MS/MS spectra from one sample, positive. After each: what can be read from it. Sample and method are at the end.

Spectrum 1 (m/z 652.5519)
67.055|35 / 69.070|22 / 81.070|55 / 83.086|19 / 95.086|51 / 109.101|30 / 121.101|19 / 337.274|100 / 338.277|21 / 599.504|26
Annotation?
Best ion formula, uncertain: C39H74NO6+. It comes off at 6.1 min.
Fragment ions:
- 599.504 C39H67O4+ (2 H2O + NH3 lost)
- 337.274 C21H37O3+
- 121.101 C9H13+
- 109.101 C8H13+
- 95.086 C7H11+
- 83.086 C6H11+
- 81.070 C6H9+
- 69.070 C5H9+
- 67.055 C5H7+

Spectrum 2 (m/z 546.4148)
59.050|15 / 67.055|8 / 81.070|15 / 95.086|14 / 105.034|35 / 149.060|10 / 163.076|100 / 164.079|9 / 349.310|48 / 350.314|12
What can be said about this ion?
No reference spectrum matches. Ranked ion formulas (unconfirmed): C33H56NO5+ (90% of fragment height). Under C33H56NO5+: assigned ions: 349.310 C23H41O2+, 163.076 C10H11O2+, 149.060 C9H9O2+, 105.034 C7H5O+, 95.086 C7H11+, 81.070 C6H9+, 67.055 C5H7+, 59.050 C3H7O+. It comes off at 6.1 min.

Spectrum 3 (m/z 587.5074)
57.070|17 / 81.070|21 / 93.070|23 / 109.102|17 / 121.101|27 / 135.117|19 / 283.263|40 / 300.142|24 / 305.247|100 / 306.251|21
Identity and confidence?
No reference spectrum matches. Formula: undetermined. Low-mass fragments fit 135.117 C10H15+, 121.101 C9H13+, 109.102 C8H13+, 93.070 C7H9+, 81.070 C6H9+, 57.070 C4H9+. It comes off at 6.2 min.

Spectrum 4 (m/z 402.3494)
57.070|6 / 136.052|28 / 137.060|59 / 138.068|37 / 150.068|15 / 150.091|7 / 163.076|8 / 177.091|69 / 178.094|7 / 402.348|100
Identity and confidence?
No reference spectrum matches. Ranked ion formulas (unconfirmed): C23H49NO2P+ (93% of fragment height). Low-mass fragments fit 57.070 C4H9+. It comes off at 6.2 min.

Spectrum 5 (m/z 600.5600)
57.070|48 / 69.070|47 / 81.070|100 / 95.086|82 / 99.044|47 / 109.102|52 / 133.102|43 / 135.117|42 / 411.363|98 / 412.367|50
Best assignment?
Best ion formula, uncertain: C36H74NO5+. It comes off at 6.2 min.
Fragment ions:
- 135.117 C10H15+
- 133.102 C10H13+
- 109.102 C8H13+
- 99.044 C5H7O2+
- 95.086 C7H11+
- 81.070 C6H9+
- 69.070 C5H9+
- 57.070 C4H9+

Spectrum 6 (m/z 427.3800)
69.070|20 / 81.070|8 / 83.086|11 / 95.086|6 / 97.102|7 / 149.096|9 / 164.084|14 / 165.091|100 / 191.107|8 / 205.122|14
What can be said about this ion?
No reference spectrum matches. Ranked ion formulas (unconfirmed): C26H51O4+ (96% of fragment height). Top candidate: [M+H]+ of C26H50O4. Under C26H51O4+: fragment formulas: 165.091 C10H13O2+, 149.096 C10H13O+, 97.102 C7H13+, 95.086 C7H11+, 83.086 C6H11+, 81.070 C6H9+, 69.070 C5H9+. It comes off at 6.2 min.

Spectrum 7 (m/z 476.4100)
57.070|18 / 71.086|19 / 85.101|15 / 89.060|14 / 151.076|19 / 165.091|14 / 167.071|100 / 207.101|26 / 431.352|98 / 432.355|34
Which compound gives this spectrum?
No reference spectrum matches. Formula: undetermined. Mass differences fit C2H7N to 431.352. Low-mass fragments fit 89.060 C4H9O2+, 85.101 C6H13+, 71.086 C5H11+, 57.070 C4H9+. It comes off at 6.2 min.

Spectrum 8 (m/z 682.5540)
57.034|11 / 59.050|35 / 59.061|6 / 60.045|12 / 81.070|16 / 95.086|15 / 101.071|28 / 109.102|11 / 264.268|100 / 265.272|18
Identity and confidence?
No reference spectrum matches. Formula: undetermined. Low-mass fragments fit 109.102 C8H13+, 101.071 C4H9N2O+, 95.086 C7H11+, 81.070 C6H9+, 60.045 C2H6NO+, 59.061 C2H7N2+, 59.050 C3H7O+, 57.034 C3H5O+. It comes off at 6.2 min.

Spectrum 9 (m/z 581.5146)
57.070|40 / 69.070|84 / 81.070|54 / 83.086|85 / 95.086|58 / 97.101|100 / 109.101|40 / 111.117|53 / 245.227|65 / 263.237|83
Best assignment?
Best ion formula, uncertain: C36H69O5+. It comes off at 6.2 min.
Fragment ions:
- 263.237 C18H31O+
- 245.227 C18H29+
- 111.117 C8H15+
- 109.101 C8H13+
- 97.101 C7H13+
- 95.086 C7H11+
- 83.086 C6H11+
- 81.070 C6H9+
- 69.070 C5H9+
- 57.070 C4H9+

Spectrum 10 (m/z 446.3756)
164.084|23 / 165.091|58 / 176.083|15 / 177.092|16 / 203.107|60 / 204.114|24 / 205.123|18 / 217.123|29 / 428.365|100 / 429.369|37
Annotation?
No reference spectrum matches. Ranked ion formulas (unconfirmed): C27H48N3O2+ (93% of fragment height). Top candidate: [M+H]+ of C27H47N3O2. Under C27H48N3O2+: fragments: 428.365 C27H46N3O+, 217.123 C14H17O2+, 205.123 C13H17O2+, 204.114 C11H14N3O+, 203.107 C13H15O2+, 177.092 C11H13O2+, 165.091 C10H13O2+. Mass differences fit H2O to 428.365. It comes off at 6.2 min.

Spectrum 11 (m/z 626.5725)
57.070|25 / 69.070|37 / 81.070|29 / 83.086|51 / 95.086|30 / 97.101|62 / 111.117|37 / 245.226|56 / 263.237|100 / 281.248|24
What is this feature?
Likely formula C38H72O5 ([M+NH4]+, ion C38H76NO5+). Class: Fatty Acyls. It comes off at 6.3 min.
Fragment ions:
- 281.248 C18H33O2+
- 263.237 C18H31O+
- 245.226 C18H29+
- 111.117 C8H15+
- 97.101 C7H13+
- 95.086 C7H11+
- 83.086 C6H11+
- 81.070 C6H9+
- 69.070 C5H9+
- 57.070 C4H9+

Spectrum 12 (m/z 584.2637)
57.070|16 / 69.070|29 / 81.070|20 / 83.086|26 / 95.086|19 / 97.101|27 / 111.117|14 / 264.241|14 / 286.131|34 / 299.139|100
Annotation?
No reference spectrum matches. Formula: undetermined. Low-mass fragments fit 111.117 C8H15+, 97.101 C7H13+, 95.086 C7H11+, 83.086 C6H11+, 81.070 C6H9+, 69.070 C5H9+, 57.070 C4H9+. It comes off at 6.3 min.

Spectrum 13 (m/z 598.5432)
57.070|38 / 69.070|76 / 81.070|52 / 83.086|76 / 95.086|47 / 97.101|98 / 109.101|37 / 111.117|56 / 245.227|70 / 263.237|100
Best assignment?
Likely formula C36H68O5 ([M+NH4]+, ion C36H72NO5+). Class: Fatty Acyls. It comes off at 6.3 min.
Fragment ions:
- 263.237 C18H31O+
- 245.227 C18H29+
- 111.117 C8H15+
- 109.101 C8H13+
- 97.101 C7H13+
- 95.086 C7H11+
- 83.086 C6H11+
- 81.070 C6H9+
- 69.070 C5H9+
- 57.070 C4H9+

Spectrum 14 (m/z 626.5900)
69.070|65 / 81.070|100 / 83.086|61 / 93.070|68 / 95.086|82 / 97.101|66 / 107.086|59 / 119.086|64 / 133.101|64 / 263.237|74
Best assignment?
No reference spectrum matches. Ranked ion formulas (unconfirmed): C42H76NO2+ (100% of fragment height). Under C42H76NO2+: assigned ions: 263.237 C18H31O+, 133.101 C10H13+, 119.086 C9H11+, 107.086 C8H11+, 97.101 C7H13+, 95.086 C7H11+, 93.070 C7H9+, 83.086 C6H11+, 81.070 C6H9+, 69.070 C5H9+. It comes off at 6.3 min.

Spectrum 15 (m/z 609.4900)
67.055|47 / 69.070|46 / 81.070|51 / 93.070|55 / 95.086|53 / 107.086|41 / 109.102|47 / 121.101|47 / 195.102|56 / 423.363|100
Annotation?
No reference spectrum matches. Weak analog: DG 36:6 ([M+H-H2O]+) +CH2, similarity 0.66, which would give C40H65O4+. Ranked ion formulas (unconfirmed): C40H65O4+ (100% of fragment height). Low-mass fragments fit 121.101 C9H13+, 109.102 C8H13+, 107.086 C8H11+, 95.086 C7H11+, 93.070 C7H9+, 81.070 C6H9+, 69.070 C5H9+, 67.055 C5H7+. It comes off at 6.3 min.

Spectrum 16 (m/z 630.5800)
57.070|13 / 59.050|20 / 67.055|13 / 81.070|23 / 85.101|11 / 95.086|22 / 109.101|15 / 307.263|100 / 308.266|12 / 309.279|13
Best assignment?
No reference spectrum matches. Ranked ion formulas (unconfirmed): C41H76NO3+ (92% of fragment height). Low-mass fragments fit 109.101 C8H13+, 95.086 C7H11+, 85.101 C6H13+, 81.070 C6H9+, 67.055 C5H7+, 59.050 C3H7O+, 57.070 C4H9+. It comes off at 6.4 min.

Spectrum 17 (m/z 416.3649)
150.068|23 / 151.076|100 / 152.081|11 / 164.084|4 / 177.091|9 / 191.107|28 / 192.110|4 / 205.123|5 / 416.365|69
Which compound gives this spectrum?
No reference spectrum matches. Ranked ion formulas (unconfirmed): C24H51NO2P+ (85% of fragment height). It comes off at 6.4 min.

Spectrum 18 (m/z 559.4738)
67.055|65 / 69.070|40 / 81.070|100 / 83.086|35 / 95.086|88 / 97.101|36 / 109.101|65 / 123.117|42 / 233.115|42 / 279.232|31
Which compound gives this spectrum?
Best ion formula, uncertain: C36H63O4+. It comes off at 6.4 min.
Fragment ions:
- 279.232 C18H31O2+
- 123.117 C9H15+
- 109.101 C8H13+
- 97.101 C7H13+
- 95.086 C7H11+
- 83.086 C6H11+
- 81.070 C6H9+
- 69.070 C5H9+
- 67.055 C5H7+

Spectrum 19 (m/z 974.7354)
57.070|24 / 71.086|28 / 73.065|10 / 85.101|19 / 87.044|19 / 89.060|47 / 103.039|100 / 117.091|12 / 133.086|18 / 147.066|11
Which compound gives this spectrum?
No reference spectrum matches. Formula: undetermined. Low-mass fragments fit 103.039 C4H7O3+, 89.060 C4H9O2+, 87.044 C4H7O2+, 85.101 C6H13+, 73.065 C4H9O+, 71.086 C5H11+, 57.070 C4H9+. Commonly read as 89.060 (polyethylene glycol unit), though other structures fit. It comes off at 6.4 min.

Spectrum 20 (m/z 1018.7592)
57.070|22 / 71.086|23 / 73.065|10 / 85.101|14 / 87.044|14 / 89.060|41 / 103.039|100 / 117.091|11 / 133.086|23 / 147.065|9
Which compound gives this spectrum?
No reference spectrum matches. Formula: undetermined. Low-mass fragments fit 103.039 C4H7O3+, 89.060 C4H9O2+, 87.044 C4H7O2+, 85.101 C6H13+, 73.065 C4H9O+, 71.086 C5H11+, 57.070 C4H9+. Commonly read as 89.060 (polyethylene glycol unit), though other structures fit. It comes off at 6.4 min.

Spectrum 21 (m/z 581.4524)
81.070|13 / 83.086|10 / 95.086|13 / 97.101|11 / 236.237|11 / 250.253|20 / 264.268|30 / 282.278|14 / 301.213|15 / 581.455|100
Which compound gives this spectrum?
Likely formula C36H62O4 ([M+Na]+, ion C36H62NaO4+). This ion alone may not settle the call. It comes off at 6.4 min.
Fragment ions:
- 581.455 C36H62NaO4+ precursor
- 301.213 C18H30NaO2+
- 97.101 C7H13+
- 95.086 C7H11+
- 83.086 C6H11+
- 81.070 C6H9+

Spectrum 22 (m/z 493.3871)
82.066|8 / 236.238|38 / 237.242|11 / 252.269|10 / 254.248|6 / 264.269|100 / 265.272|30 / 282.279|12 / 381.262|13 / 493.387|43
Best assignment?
Best ion formula, uncertain: C28H54NaO5+. A better scan would help confirm this. Some main peaks are unassigned, so the spectrum may be mixed. It comes off at 6.4 min.

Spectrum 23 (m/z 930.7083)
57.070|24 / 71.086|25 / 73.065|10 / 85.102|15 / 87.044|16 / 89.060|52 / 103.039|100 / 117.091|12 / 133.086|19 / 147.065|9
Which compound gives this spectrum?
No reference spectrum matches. Formula: undetermined. Low-mass fragments fit 103.039 C4H7O3+, 89.060 C4H9O2+, 87.044 C4H7O2+, 85.102 C6H13+, 73.065 C4H9O+, 71.086 C5H11+, 57.070 C4H9+. Commonly read as 89.060 (polyethylene glycol unit), though other structures fit. It comes off at 6.4 min.

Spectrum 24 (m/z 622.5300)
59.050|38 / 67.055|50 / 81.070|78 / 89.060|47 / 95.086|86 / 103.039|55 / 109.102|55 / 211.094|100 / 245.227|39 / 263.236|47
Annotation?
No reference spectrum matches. Formula: undetermined. Low-mass fragments fit 109.102 C8H13+, 103.039 C4H7O3+, 95.086 C7H11+, 89.060 C4H9O2+, 81.070 C6H9+, 67.055 C5H7+, 59.050 C3H7O+. Commonly read as 89.060 (polyethylene glycol unit), though other structures fit. It comes off at 6.4 min.

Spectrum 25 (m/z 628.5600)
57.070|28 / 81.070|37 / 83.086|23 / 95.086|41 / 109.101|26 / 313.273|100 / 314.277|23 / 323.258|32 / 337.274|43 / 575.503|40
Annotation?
A weak lead: Cer 39:2;O2, C39H75NO3, [M+Na]+. This ion alone may not settle the call. It comes off at 6.4 min.
Fragment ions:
- 337.274 C21H37O3+
- 323.258 C20H35O3+
- 313.273 C19H37O3+
- 109.101 C8H13+
- 95.086 C7H11+
- 83.086 C6H11+
- 81.070 C6H9+
- 57.070 C4H9+

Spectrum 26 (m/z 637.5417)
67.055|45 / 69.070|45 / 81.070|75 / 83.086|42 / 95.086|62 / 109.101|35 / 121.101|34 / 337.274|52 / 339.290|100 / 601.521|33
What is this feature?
Best ion formula, uncertain: C39H73O6+. It comes off at 6.5 min.
Fragment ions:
- 601.521 C39H69O4+ (2 H2O lost)
- 339.290 C21H39O3+
- 337.274 C21H37O3+
- 121.101 C9H13+
- 109.101 C8H13+
- 95.086 C7H11+
- 83.086 C6H11+
- 81.070 C6H9+
- 69.070 C5H9+
- 67.055 C5H7+

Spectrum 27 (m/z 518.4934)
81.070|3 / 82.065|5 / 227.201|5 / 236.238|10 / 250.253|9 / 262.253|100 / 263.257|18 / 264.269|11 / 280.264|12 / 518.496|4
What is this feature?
A weak lead: Cer 34:2;O2, C34H65NO3, [M+H-H2O]+. It comes off at 6.5 min.
Fragment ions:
- 518.496 C34H64NO2+ precursor
- 280.264 C18H34NO+
- 264.269 C18H34N+
- 262.253 C18H32N+
- 250.253 C17H32N+
- 236.238 C16H30N+
- 227.201 C14H27O2+
- 82.065 C5H8N+

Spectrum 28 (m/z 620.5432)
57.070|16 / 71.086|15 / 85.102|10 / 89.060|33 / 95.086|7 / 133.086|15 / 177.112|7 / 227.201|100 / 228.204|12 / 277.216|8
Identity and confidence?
Best ion formula, uncertain: C35H74NO7+. A better scan would help confirm this. It comes off at 6.5 min.
Structure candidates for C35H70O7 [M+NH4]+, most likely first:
- CCCCCCCCCCCCCOCCOCCOCCOCCOCCOC(=O)CCCCCCCCCCC (31%)
- something else (69%)
Fragment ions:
- 277.216 C18H29O2+
- 227.201 C14H27O2+
- 95.086 C7H11+
- 85.102 C6H13+
- 71.086 C5H11+
- 57.070 C4H9+

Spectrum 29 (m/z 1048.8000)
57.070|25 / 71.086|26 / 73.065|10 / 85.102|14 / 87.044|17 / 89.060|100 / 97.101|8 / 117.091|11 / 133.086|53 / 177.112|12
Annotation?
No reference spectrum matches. Formula: undetermined. Low-mass fragments fit 97.101 C7H13+, 89.060 C4H9O2+, 87.044 C4H7O2+, 85.102 C6H13+, 73.065 C4H9O+, 71.086 C5H11+, 57.070 C4H9+. Commonly read as 89.060 (polyethylene glycol unit), though other structures fit. It comes off at 6.6 min.

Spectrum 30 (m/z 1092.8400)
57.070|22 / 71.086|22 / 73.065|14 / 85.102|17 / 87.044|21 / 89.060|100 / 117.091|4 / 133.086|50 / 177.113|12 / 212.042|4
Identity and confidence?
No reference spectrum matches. Formula: undetermined. Low-mass fragments fit 89.060 C4H9O2+, 87.044 C4H7O2+, 85.102 C6H13+, 73.065 C4H9O+, 71.086 C5H11+, 57.070 C4H9+. Commonly read as 89.060 (polyethylene glycol unit), though other structures fit. It comes off at 6.6 min.

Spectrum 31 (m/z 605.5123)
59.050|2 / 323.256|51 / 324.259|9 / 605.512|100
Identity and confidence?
Best ion formula, uncertain: C36H70NaO5+. Class: Fatty Acyls. It comes off at 6.6 min.
Structure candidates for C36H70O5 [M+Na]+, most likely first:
- 12-(12-hydroxyoctadecanoyloxy)octadecanoic acid, CCCCCCC(O)CCCCCCCCCCC(=O)OC(CCCCCC)CCCCCCCCCCC(=O)O (17%)
- 2-(12-hydroxyoctadecanoyloxy)octadecanoic acid, CCCCCCCCCCCCCCCCC(OC(=O)CCCCCCCCCCC(O)CCCCCC)C(=O)O (10%)
- 12-(7-hydroxyoctadecanoyloxy)octadecanoic acid, CCCCCCCCCCCC(O)CCCCCC(=O)OC(CCCCCC)CCCCCCCCCCC(=O)O (9%)
- 2-(18-hydroxyoctadecanoyloxy)octadecanoic acid, CCCCCCCCCCCCCCCCC(OC(=O)CCCCCCCCCCCCCCCCCO)C(=O)O (5%)
- 2-(2-hydroxyoctadecanoyloxy)octadecanoic acid, CCCCCCCCCCCCCCCCC(O)C(=O)OC(CCCCCCCCCCCCCCCC)C(=O)O (4%)
- something else (55%)
Fragment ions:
- 605.512 C36H70NaO5+ precursor
- 323.256 C18H36NaO3+

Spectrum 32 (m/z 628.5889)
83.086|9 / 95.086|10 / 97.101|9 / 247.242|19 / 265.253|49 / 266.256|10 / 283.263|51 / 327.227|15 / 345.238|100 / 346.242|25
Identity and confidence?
Likely formula C38H74O5 ([M+NH4]+, ion C38H78NO5+). It comes off at 6.6 min.

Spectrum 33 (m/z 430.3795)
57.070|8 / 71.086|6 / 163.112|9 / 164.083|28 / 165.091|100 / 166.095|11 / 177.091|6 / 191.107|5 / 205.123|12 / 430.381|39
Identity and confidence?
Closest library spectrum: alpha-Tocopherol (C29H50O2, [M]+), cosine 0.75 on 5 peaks; too weak to name it. Formula: undetermined. Low-mass fragments fit 71.086 C5H11+, 57.070 C4H9+. It comes off at 6.6 min.

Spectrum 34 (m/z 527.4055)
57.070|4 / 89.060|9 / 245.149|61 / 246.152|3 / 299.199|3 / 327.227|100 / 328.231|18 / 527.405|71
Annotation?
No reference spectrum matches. Ranked ion formulas (unconfirmed): C29H55N2O6+ (71% of fragment height). Under C29H55N2O6+: assigned ions: 327.227 C17H31N2O4+, 245.149 C11H21N2O4+. It comes off at 6.6 min.

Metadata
Source: Homo sapiens
Instrument: Q Exactive
Time: day 7
Material: feces
Extract: ethanol-water (9:1)
Method: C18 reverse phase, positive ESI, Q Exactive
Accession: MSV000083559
